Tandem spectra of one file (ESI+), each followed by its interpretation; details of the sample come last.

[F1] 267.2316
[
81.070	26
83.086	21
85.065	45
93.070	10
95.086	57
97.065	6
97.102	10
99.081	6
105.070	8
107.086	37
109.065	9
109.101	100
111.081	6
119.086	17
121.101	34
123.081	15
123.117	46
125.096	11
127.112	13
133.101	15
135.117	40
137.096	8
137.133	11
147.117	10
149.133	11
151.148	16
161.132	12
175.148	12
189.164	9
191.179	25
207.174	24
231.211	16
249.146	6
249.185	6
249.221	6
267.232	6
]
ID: Likely formula C17H30O2 ([M+H]+, ion C17H31O2+). Confidence 0.80. Retention time: 10.5 min.
Assigned peaks: m/z 81.070 C6H9+ | m/z 83.086 C6H11+ | m/z 85.065 C5H9O+ | m/z 93.070 C7H9+ | m/z 95.086 C7H11+ | m/z 97.065 C6H9O+ | m/z 97.102 C7H13+ | m/z 99.081 C6H11O+ | m/z 105.070 C8H9+ | m/z 107.086 C8H11+ | m/z 109.065 C7H9O+ | m/z 109.101 C8H13+ | m/z 111.081 C7H11O+ | m/z 119.086 C9H11+ | m/z 123.117 C9H15+ | m/z 125.096 C8H13O+ | m/z 127.112 C8H15O+ | m/z 135.117 C10H15+ | m/z 137.133 C10H17+ | m/z 149.133 C11H17+ | m/z 151.148 C11H19+ | m/z 189.164 C14H21+ | m/z 191.179 C14H23+ | m/z 207.174 C14H23O+ | m/z 231.211 C17H27+ | m/z 267.232 precursor

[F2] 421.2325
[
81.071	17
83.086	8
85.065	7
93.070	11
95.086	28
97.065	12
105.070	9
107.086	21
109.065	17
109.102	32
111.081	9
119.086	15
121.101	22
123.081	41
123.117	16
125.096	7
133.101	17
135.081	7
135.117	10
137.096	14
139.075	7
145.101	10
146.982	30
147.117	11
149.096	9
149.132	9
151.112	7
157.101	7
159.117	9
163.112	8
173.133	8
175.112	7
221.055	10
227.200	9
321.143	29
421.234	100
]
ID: Likely formula C18H39O7P ([M+Na]+, ion C18H39NaO7P+). Confidence 0.75. Retention time: 10.6 min.
Chance of each structure for C18H39O7P [M+Na]+: Tri(butoxyethyl)phosphate, CCCCOCCOP(=O)(OCCOCCCC)OCCOCCCC, p=0.12 | tris[2-(2-methylpropoxy)ethyl] phosphate, CC(C)COCCOP(=O)(OCCOCC(C)C)OCCOCC(C)C, p=0.03 | other, p=0.85
Assigned peaks: m/z 81.071 C6H9+ | m/z 83.086 C6H11+ | m/z 85.065 C5H9O+ | m/z 93.070 C7H9+ | m/z 95.086 C7H11+ | m/z 97.065 C6H9O+ | m/z 105.070 C8H9+ | m/z 107.086 C8H11+ | m/z 109.065 C7H9O+ | m/z 109.102 C8H13+ | m/z 111.081 C7H11O+ | m/z 119.086 C9H11+ | m/z 123.117 C9H15+ | m/z 125.096 C8H13O+ | m/z 135.117 C10H15+ | m/z 139.075 C8H11O2+ | m/z 146.982 C2H5NaO4P+ | m/z 147.117 C11H15+ | m/z 149.096 C10H13O+ | m/z 149.132 C11H17+ | m/z 151.112 C10H15O+ | m/z 157.101 C12H13+ | m/z 159.117 C12H15+ | m/z 163.112 C11H15O+ | m/z 173.133 C13H17+ | m/z 175.112 C12H15O+ | m/z 221.055 C6H15NaO5P+ | m/z 421.234 precursor

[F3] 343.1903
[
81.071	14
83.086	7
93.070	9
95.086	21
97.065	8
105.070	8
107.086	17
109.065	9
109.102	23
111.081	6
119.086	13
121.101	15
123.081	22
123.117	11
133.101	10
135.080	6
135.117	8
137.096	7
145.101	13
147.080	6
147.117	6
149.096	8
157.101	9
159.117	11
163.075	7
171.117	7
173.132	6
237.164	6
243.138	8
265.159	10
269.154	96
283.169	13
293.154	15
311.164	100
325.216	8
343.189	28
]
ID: The ion is C21H27O4+. Retention time: 10.6 min.

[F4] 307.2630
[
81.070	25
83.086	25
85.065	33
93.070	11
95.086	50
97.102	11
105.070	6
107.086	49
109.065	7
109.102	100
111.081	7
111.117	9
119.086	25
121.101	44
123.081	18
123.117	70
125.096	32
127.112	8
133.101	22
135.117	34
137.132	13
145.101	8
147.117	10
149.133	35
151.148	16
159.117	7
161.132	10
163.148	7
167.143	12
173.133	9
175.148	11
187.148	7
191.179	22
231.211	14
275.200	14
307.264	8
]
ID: Likely formula C20H34O2 ([M+H]+, ion C20H35O2+). Confidence 0.83. Retention time: 10.8 min.
Assigned peaks: m/z 81.070 C6H9+ | m/z 83.086 C6H11+ | m/z 85.065 C5H9O+ | m/z 93.070 C7H9+ | m/z 95.086 C7H11+ | m/z 97.102 C7H13+ | m/z 105.070 C8H9+ | m/z 107.086 C8H11+ | m/z 109.065 C7H9O+ | m/z 109.102 C8H13+ | m/z 111.081 C7H11O+ | m/z 111.117 C8H15+ | m/z 119.086 C9H11+ | m/z 123.117 C9H15+ | m/z 125.096 C8H13O+ | m/z 127.112 C8H15O+ | m/z 135.117 C10H15+ | m/z 137.132 C10H17+ | m/z 147.117 C11H15+ | m/z 149.133 C11H17+ | m/z 151.148 C11H19+ | m/z 159.117 C12H15+ | m/z 161.132 C12H17+ | m/z 163.148 C12H19+ | m/z 167.143 C11H19O+ | m/z 175.148 C13H19+ | m/z 191.179 C14H23+ | m/z 231.211 C17H27+ | m/z 307.264 precursor

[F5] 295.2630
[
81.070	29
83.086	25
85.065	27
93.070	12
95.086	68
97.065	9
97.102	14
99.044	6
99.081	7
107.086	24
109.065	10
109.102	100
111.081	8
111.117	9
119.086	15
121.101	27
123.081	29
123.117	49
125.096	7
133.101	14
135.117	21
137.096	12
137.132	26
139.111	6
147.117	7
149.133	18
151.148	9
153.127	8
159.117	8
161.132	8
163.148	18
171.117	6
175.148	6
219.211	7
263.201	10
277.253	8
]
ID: Likely formula C19H34O2 ([M+H]+, ion C19H35O2+). Confidence 0.75. Retention time: 10.8 min.
Assigned peaks: m/z 81.070 C6H9+ | m/z 83.086 C6H11+ | m/z 85.065 C5H9O+ | m/z 93.070 C7H9+ | m/z 95.086 C7H11+ | m/z 97.065 C6H9O+ | m/z 97.102 C7H13+ | m/z 99.044 C5H7O2+ | m/z 99.081 C6H11O+ | m/z 107.086 C8H11+ | m/z 109.065 C7H9O+ | m/z 109.102 C8H13+ | m/z 111.081 C7H11O+ | m/z 111.117 C8H15+ | m/z 119.086 C9H11+ | m/z 123.117 C9H15+ | m/z 125.096 C8H13O+ | m/z 135.117 C10H15+ | m/z 137.132 C10H17+ | m/z 139.111 C9H15O+ | m/z 147.117 C11H15+ | m/z 149.133 C11H17+ | m/z 151.148 C11H19+ | m/z 153.127 C10H17O+ | m/z 159.117 C12H15+ | m/z 161.132 C12H17+ | m/z 163.148 C12H19+

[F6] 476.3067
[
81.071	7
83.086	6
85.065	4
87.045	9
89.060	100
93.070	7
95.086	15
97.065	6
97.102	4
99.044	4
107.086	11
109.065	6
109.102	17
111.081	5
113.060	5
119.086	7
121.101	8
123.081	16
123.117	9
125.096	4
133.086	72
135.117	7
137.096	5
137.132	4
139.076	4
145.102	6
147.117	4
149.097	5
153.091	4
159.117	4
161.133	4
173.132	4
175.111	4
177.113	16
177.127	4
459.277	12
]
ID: Likely decaethylene glycol, OCCOCCOCCOCCOCCOCCOCCOCCOCCOCCO (C20H42O11, [M+NH4]+). Likely class: Organooxygen compounds. Confidence 0.83. Retention time: 10.9 min.
Chance of each structure for C20H42O11 [M+NH4]+: decaethylene glycol, OCCOCCOCCOCCOCCOCCOCCOCCOCCOCCO, p=0.83 | other, p=0.17
Assigned peaks: m/z 81.071 C6H9+ | m/z 83.086 C6H11+ | m/z 87.045 C4H7O2+ | m/z 89.060 C4H9O2+ (*CCOCCO) | m/z 93.070 C7H9+ | m/z 95.086 C7H11+ | m/z 97.065 C6H9O+ | m/z 99.044 C5H7O2+ | m/z 107.086 C8H11+ | m/z 109.065 C7H9O+ | m/z 109.102 C8H13+ | m/z 111.081 C7H11O+ | m/z 113.060 C6H9O2+ | m/z 119.086 C9H11+ | m/z 123.117 C9H15+ | m/z 135.117 C10H15+ | m/z 147.117 C11H15+ | m/z 149.097 C10H13O+ | m/z 153.091 C9H13O2+ | m/z 159.117 C12H15+ | m/z 177.113 C8H17O4+ (*CCOCCOCCOCCO)

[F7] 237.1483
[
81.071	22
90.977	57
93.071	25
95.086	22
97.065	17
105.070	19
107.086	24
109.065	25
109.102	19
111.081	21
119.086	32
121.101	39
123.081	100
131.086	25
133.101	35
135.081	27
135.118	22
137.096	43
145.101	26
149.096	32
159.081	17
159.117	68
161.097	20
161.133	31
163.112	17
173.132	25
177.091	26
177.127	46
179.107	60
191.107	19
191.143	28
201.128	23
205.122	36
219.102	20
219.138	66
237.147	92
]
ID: Neutral losses: H2O to 219.138, CH4O to 205.122, CH2O2 to 191.143, C2H4O2 to 177.127. Low-mass fragments fit 163.112 C11H15O+, 161.133 C12H17+, 149.096 C10H13O+, 135.118 C10H15+, 119.086 C9H11+, 111.081 C7H11O+, 109.102 C8H13+, 109.065 C7H9O+, 107.086 C8H11+, 105.070 C8H9+, 97.065 C6H9O+, 95.086 C7H11+, 93.071 C7H9+, 81.071 C6H9+. No confident formula. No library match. Retention time: 13.5 min.

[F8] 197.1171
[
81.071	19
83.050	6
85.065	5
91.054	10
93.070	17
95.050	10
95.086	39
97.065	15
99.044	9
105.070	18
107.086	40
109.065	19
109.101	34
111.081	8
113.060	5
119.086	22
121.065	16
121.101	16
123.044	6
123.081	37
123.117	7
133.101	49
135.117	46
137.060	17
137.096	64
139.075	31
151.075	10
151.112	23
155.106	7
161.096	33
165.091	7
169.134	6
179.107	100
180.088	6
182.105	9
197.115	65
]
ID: Neutral losses: H2O to 179.107, 2 H2O to 161.096, CH2O2 to 151.112. Low-mass fragments fit 151.112 C10H15O+, 135.117 C10H15+, 123.117 C9H15+, 123.044 C7H7O2+, 121.065 C8H9O+, 119.086 C9H11+, 113.060 C6H9O2+, 111.081 C7H11O+, 109.101 C8H13+, 109.065 C7H9O+, 107.086 C8H11+, 105.070 C8H9+, 99.044 C5H7O2+, 97.065 C6H9O+, 95.086 C7H11+, 95.050 C6H7O+, 93.070 C7H9+, 91.054 C7H7+, 85.065 C5H9O+, 83.050 C5H7O+, 81.071 C6H9+. No confident formula. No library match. Retention time: 13.7 min.

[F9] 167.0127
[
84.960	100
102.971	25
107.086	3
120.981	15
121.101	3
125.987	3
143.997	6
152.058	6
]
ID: Reads as inorganic or metal-containing ion. Confidence 0.80. Retention time: 14.9 min.

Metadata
Source given for the study: environmental samples
Acquired on: Q Exactive
Material: seawater dissolved organic matter
Method: positive mode
Extract: PPL solid-phase extraction
Project: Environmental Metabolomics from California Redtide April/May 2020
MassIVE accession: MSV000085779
